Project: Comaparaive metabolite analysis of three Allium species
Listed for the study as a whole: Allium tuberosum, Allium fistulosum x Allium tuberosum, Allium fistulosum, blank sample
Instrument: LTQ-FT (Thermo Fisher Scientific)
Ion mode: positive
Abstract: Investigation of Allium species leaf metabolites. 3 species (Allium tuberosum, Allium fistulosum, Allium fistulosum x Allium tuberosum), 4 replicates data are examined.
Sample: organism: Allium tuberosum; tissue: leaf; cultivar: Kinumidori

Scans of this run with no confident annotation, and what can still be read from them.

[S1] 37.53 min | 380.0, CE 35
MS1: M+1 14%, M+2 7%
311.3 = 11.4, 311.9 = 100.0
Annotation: Reads as inorganic or metal-containing ion.

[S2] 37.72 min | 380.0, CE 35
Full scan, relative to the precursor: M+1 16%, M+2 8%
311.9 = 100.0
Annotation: Reads as inorganic or metal-containing ion. A better scan would help confirm this.

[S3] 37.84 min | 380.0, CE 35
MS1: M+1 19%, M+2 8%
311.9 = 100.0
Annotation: Reads as inorganic or metal-containing ion. A better scan would help confirm this.

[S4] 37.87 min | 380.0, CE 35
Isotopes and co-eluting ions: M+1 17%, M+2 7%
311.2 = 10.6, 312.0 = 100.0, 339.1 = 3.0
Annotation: Reads as inorganic or metal-containing ion. A better scan would help confirm this.

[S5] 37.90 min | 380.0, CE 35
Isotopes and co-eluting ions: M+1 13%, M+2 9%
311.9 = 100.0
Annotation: Reads as inorganic or metal-containing ion. A better scan would help confirm this.

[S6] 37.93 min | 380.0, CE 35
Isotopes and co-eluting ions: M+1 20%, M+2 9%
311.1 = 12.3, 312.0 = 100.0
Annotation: Reads as inorganic or metal-containing ion. A better scan would help confirm this.

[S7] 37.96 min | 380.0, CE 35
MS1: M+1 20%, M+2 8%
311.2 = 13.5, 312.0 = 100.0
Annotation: Reads as inorganic or metal-containing ion. A better scan would help confirm this.

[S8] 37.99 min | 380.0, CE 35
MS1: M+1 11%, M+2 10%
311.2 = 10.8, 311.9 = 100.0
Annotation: Reads as inorganic or metal-containing ion.

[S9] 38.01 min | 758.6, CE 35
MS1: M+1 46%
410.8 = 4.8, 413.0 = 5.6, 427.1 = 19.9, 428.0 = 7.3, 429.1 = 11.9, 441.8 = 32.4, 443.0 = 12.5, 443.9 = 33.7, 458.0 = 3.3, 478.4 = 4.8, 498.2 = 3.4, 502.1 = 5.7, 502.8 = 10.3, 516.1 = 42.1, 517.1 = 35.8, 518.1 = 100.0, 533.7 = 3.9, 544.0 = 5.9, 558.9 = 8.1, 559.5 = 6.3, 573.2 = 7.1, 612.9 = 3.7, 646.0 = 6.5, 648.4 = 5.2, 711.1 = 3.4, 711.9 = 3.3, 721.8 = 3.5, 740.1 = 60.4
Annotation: Best ion formula, uncertain: C42H81NO8P+.

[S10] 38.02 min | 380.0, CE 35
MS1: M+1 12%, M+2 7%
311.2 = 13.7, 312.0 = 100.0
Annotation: Reads as inorganic or metal-containing ion.

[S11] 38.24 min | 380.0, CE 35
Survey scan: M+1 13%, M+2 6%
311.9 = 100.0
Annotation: Reads as inorganic or metal-containing ion. A better scan would help confirm this.

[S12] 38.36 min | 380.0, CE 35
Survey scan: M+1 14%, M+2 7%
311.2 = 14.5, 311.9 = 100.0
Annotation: Reads as inorganic or metal-containing ion.

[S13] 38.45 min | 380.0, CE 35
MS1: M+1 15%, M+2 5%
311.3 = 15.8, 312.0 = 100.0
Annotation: Reads as inorganic or metal-containing ion. A better scan would help confirm this.

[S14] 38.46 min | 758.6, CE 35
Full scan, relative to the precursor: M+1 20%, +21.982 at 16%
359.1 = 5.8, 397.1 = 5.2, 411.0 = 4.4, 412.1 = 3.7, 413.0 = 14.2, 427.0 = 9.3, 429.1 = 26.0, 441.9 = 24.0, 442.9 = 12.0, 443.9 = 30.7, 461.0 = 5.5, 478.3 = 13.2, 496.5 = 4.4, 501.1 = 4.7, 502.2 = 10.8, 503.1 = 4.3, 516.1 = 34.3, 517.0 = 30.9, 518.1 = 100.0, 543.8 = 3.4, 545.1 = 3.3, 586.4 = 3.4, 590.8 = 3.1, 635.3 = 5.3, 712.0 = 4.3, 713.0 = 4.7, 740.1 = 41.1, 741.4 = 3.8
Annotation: Best ion formula, uncertain: C42H81NO8P+.

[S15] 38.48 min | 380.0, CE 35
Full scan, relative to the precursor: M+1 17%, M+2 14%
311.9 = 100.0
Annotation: Reads as inorganic or metal-containing ion. A better scan would help confirm this.

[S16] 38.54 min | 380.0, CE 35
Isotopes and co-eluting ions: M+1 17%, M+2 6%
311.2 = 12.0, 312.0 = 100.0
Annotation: Reads as inorganic or metal-containing ion. A better scan would help confirm this.

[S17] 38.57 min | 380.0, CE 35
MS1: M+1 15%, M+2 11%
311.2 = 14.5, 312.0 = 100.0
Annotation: Reads as inorganic or metal-containing ion. A better scan would help confirm this.

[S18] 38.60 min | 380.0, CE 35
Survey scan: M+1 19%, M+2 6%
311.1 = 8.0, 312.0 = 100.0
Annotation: Reads as inorganic or metal-containing ion. A better scan would help confirm this.

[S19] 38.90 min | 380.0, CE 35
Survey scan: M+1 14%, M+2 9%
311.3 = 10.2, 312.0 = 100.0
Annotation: Reads as inorganic or metal-containing ion.
